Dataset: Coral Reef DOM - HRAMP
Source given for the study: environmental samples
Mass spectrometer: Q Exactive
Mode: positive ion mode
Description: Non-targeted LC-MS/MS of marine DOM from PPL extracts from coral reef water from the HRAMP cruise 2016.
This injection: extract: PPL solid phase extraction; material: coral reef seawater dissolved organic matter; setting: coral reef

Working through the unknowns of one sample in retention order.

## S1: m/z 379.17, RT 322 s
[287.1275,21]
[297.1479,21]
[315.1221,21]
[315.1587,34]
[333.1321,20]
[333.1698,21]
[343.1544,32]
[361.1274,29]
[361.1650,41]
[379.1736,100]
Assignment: Likely calcium adduct ion: CaC15H33NO5S+. Confidence 0.65.

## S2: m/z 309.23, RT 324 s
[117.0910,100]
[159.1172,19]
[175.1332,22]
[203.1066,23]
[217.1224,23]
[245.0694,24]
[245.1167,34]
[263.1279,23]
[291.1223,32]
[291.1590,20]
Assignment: By mass alone: 159.1172 C12H15+, 117.0910 C6H13O2+.

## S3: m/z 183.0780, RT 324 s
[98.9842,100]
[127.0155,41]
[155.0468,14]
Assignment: No confident match or formula.
